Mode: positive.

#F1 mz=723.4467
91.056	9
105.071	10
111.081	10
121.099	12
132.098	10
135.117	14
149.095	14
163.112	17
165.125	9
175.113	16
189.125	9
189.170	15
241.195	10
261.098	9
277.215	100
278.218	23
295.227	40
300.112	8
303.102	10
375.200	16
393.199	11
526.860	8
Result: Small ions: 135.117 C10H15+, 111.081 C7H11O+. No formula scored well. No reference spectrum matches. Retention 217 s.

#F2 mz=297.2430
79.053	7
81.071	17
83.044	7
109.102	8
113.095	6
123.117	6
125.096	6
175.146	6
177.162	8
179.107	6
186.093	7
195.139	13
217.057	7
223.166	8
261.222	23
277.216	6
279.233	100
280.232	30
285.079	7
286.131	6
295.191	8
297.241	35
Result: Tentative composition C18H33O3+. Retention 197 s.

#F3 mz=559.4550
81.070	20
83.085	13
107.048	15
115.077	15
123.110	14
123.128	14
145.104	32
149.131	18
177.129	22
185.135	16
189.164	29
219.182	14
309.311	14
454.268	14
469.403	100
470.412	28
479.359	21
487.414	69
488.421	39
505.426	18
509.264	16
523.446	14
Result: Small ions: 83.085 C6H11+, 81.070 C6H9+. No formula scored well. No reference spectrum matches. Retention 276 s.

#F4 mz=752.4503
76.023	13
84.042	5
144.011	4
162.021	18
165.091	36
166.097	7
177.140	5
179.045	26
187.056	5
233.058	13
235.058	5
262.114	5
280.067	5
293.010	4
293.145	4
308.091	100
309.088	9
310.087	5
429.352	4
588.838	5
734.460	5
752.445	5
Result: Likely formula C39H65N3O9S ([M+H]+, ion C39H66N3O9S+). Estimated probability 0.78. Retention 290 s.
Peak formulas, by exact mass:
- 144.011: C5H6NO2S+
- 162.021: C5H8NO3S+
- 165.091: C10H13O2+
- 179.045: C8H7N2O3+
- 235.058: C12H11O5+
- 293.010: C13H9O6S+
- 429.352: C29H49S+
- 752.445: C39H66N3O9S+ precursor

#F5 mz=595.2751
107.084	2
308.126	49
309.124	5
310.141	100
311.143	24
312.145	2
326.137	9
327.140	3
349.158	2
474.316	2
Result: Likely formula C34H40N2O6 ([M+Na]+, ion C34H40N2NaO6+). Another ion of the same compound would help confirm this. Estimated probability 0.89. Retention 227 s.
Peak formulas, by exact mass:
- 308.126: C19H18NO3+
- 309.124: C21H18NaO+
- 310.141: C17H21NNaO3+
- 326.137: C19H20NO4+

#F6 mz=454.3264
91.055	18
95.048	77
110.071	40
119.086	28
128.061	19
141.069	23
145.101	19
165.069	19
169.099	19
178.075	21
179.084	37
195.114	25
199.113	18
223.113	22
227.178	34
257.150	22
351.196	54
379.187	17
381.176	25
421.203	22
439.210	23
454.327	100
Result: Small ions: 145.101 C11H13+, 141.069 C11H9+. No formula scored well. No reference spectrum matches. Retention 181 s.

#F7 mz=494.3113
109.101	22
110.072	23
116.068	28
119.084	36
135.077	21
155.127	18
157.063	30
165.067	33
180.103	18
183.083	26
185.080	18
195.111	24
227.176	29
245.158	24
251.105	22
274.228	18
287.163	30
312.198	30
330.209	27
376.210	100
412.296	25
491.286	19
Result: Small ions: 109.101 C8H13+. No formula scored well. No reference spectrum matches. Retention 180 s.

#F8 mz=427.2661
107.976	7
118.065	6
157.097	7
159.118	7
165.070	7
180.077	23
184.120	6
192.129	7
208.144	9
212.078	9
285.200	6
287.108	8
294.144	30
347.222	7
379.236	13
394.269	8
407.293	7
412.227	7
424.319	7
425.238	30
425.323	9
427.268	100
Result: Small ions: 157.097 C7H13N2O2+, 118.065 C8H8N+. No formula scored well. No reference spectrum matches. Retention 185 s.

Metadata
Organism: Homo sapiens
Instrument: maXis
Sample metadata: clinical group: healthy; extract: methanol-water (1:1); method: reverse phase C18, ESI positive, maXis II; material: feces
Project: twin study
